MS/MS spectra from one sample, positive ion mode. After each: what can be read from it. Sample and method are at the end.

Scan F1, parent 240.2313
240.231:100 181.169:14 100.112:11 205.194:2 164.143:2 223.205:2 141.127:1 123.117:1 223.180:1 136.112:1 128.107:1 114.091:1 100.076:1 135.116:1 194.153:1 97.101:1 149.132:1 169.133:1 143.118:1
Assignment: Ion formula probably C15H30NO+. Observed at 2276 s.

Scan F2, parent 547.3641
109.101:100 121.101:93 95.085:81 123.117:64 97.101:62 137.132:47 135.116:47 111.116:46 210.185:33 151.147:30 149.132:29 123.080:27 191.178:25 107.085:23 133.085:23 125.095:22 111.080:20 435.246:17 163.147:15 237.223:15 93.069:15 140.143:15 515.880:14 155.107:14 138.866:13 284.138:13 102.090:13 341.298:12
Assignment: Fragments with one fitting formula: 163.147 C12H19+, 149.132 C11H17+, 140.143 C9H18N+, 137.132 C10H17+, 135.116 C10H15+, 123.117 C9H15+, 121.101 C9H13+, 111.116 C8H15+, 109.101 C8H13+, 107.085 C8H11+, 97.101 C7H13+, 95.085 C7H11+, 93.069 C7H9+. Observed at 2261 s.

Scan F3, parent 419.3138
149.023:100[C8H5O3+] 360.839:4 346.347:4 109.101:4[C8H13+] 167.033:3 123.117:3
Assignment: Ion C26H43O4+, likely [M+H]+ of C26H42O4; structure open. Observed at 2278 s.
Possible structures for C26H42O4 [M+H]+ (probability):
  Diisononyl phthalate, CC(C)CCCCCCOC(=O)c1ccccc1C(=O)OCCCCCCC(C)C, p=19%
  Dinonyl phthalate, CCCCCCCCCOC(=O)c1ccccc1C(=O)OCCCCCCCCC, p=6%
  Octyl decyl phthalate, CCCCCCCCCCOC(=O)c1ccccc1C(=O)OCCCCCCCC, p=6%
  bis(2-ethylheptyl) benzene-1,2-dicarboxylate, CCCCCC(CC)COC(=O)c1ccccc1C(=O)OCC(CC)CCCCC, p=4%
  something else, p=65%

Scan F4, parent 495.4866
157.896:100 140.143:38[C9H18N+] 226.179:30[C13H24NO2+] 208.168:25[C13H22NO+] 109.101:22[C8H13+] 439.203:17 323.344:15 123.116:14[C9H15+] 309.334:13 95.085:11[C7H11+] 478.461:10[C31H60NO2+ loss of NH3] 111.117:9[C8H15+] 268.300:8[C18H38N+] 360.320:8 226.143:8 382.368:7[C24H48NO2+] 405.353:6 377.301:6 459.211:6 155.896:6 209.079:6 137.131:6 150.092:5[C9H12NO+] 108.917:5 166.967:5 340.911:5
Assignment: Ion C31H63N2O2+, likely [M+H]+ of C31H62N2O2; structure open. A better scan would help confirm this. Observed at 2263 s.

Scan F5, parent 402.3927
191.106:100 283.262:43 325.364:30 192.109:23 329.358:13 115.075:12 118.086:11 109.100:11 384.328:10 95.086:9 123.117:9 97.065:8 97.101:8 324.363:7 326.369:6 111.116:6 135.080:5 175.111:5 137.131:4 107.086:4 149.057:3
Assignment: Fragments with one fitting formula: 123.117 C9H15+, 118.086 C5H12NO2+, 111.116 C8H15+, 109.100 C8H13+, 97.101 C7H13+, 95.086 C7H11+. Candidate ion formulas, none certain: C24H52NO3+, score 0.22. Observed at 2283 s.

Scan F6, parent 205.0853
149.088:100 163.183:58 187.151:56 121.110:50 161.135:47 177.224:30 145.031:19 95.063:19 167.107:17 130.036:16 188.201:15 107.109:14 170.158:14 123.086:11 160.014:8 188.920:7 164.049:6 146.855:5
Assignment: Composition C12H13O3+; not identified further. A better scan would help confirm this. Some main peaks are unassigned, so the spectrum may be mixed. Observed at 2276 s.

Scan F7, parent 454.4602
454.461:100[C29H60NO2+ precursor] 324.361:16[C22H46N+] 422.398:11 436.414:6 396.382:4[C25H50NO2+ loss of C4H10] 123.116:4[C9H15+] 95.085:3[C7H11+] 109.101:3[C8H13+] 378.373:3 268.298:2[C18H38N+] 97.101:2[C7H13+] 296.331:2[C20H42N+] 137.132:2[C10H17+] 111.116:2[C8H15+] 124.112:1[C8H14N+] 114.091:1[C6H12NO+] 391.261:1 409.271:1 170.117:1 169.170:1 226.216:1[C14H28NO+] 408.406:1 236.209:1 137.852:1 140.143:1[C9H18N+] 167.143:1[C11H19O+] 380.352:1 282.315:1[C19H40N+]
Assignment: Ion formula probably C29H60NO2+. Observed at 2264 s.

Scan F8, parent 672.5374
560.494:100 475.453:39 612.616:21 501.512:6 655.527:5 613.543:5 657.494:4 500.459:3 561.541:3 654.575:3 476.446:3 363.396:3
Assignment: Reads as inorganic or metal-containing ion. A better scan would help confirm this. Observed at 2268 s.

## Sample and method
Species: Homo sapiens
Mass spectrometer: LTQ Orbitrap Velos
Preparation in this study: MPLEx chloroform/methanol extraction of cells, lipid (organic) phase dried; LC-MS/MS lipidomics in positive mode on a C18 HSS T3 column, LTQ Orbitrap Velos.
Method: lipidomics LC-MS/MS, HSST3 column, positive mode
Material: primary lung fibroblasts
Treatment: mock infection (control)
Time: 24 h
Study: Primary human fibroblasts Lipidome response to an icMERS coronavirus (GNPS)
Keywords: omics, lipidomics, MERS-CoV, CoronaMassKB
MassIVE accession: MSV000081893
